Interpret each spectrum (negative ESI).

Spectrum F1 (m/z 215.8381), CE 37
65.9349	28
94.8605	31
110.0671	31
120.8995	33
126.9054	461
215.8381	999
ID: Likely inorganic or metal-containing ion. Elutes at 1315 s.

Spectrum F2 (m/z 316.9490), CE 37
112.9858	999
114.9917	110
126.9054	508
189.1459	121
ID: Likely inorganic or metal-containing ion. Elutes at 1315 s.

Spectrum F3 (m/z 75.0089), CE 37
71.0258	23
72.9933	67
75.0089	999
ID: C2H3O3-; most likely C2H4O3 as [M-H]-. No structure assigned. Elutes at 1317 s.

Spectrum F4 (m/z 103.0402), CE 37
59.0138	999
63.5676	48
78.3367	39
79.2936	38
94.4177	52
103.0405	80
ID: Composition C4H7O3-; not identified further. A better scan would help confirm this. Elutes at 1318 s.
Fragment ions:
  103.0405 precursor
  59.0138 C2H3O2- (loss of C2H4O)

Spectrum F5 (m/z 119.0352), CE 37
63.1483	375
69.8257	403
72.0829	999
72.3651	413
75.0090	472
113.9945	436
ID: Composition C4H7O4-; not identified further. Much of the strong signal is not assigned to this ion. Elutes at 1319 s.

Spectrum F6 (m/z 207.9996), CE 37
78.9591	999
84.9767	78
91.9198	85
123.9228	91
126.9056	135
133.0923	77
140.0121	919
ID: C3H8NNaO6P-; most likely C2H8NO4P as [M-H+HCOONa]-. No structure assigned. This ion alone may not settle the call. Elutes at 1319 s.
Fragment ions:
  140.0121 C2H7NO4P- (loss of CHNaO2)
  78.9591 O3P- (loss of C3H8NNaO3)

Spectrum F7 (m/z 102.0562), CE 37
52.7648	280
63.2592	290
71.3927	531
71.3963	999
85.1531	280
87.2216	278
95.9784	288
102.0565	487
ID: Best ion formula, uncertain: C4H8NO2-. Possibly formed in the source. Much of the strong signal is not assigned to this ion. Elutes at 1320 s.

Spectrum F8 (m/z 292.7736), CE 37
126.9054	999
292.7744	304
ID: Likely inorganic or metal-containing ion. Elutes at 1320 s.

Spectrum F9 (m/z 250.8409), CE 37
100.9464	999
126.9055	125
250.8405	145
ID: Likely inorganic or metal-containing ion. Elutes at 1322 s.

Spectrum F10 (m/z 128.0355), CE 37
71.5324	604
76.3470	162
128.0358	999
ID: Composition C5H6NO3-; not identified further. A better scan would help confirm this. Elutes at 1323 s.

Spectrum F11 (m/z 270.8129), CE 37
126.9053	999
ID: Likely inorganic or metal-containing ion. Elutes at 1323 s.

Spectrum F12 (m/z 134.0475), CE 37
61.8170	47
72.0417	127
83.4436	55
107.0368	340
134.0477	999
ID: Tentatively Adenine, Nc1nc[nH]c2ncnc1-2 (C5H5N5, [M-H]-). A better scan would help confirm this. Elutes at 1325 s.
Candidates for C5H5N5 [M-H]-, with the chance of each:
  Adenine, Nc1nc[nH]c2ncnc1-2: 56%
  1H-Pyrazolo[3,4-d]pyrimidin-4-amine, Nc1ncnc2[nH]ncc12: 14%
  none of these: 30%
Fragment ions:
  134.0477 precursor
  107.0368 C4H3N4- (loss of HCN)

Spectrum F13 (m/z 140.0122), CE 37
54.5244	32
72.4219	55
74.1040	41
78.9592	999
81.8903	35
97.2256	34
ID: C2H7NO4P-; most likely C2H8NO4P as [M-H]-. No structure assigned. Elutes at 1325 s.
Candidates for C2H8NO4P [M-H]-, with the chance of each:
  Ethanolamine phosphate, NCCOP(=O)(O)O: 41%
  [methoxy(methyl)amino]phosphonic acid, CON(C)P(=O)(O)O: 6%
  2-(hydroxyamino)ethylphosphonic acid, O=P(O)(O)CCNO: 4%
  1-aminoethyl dihydrogen phosphate, CC(N)OP(=O)(O)O: 4%
  none of these: 45%
Fragment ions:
  78.9592 O3P- (loss of C2H7NO)

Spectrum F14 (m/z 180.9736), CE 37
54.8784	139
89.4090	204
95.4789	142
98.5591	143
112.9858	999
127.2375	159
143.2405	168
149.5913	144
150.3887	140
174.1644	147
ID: Probably not a sample metabolite as such: salt cluster ion, C3H3O6Na2-. A better scan would help confirm this. Elutes at 1326 s.

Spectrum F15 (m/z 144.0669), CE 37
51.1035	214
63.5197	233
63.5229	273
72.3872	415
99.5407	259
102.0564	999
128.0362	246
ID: C6H10NO3-; most likely C6H11NO3 as [M-H]-. No structure assigned. Much of the strong signal is not assigned to this ion. Elutes at 1328 s.

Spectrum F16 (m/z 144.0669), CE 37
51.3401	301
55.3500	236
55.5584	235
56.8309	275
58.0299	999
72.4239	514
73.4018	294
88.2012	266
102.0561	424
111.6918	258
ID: Tentatively 4-acetamidobutanoate, CC(=O)NCCCC(=O)O (C6H11NO3, [M-H]-). Much of the strong signal is not assigned to this ion. Elutes at 1329 s.

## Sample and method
Species: Mus musculus
Mass spectrometer: Thermo Q Exactive Plus Orbitrap
Sample metadata: material: primary hepatocytes; time: 60 min after glutamine; genotype: wild type; treatment: 5 mM glutamine resupply after glutamine-free medium; chromatography: Other; HILICpak VT50 2D column (150 mm x 2.0 mm, 5 µm particle size, Shodex, Japan)
Data set: GLS2KO vs WT mouse hepatocytes
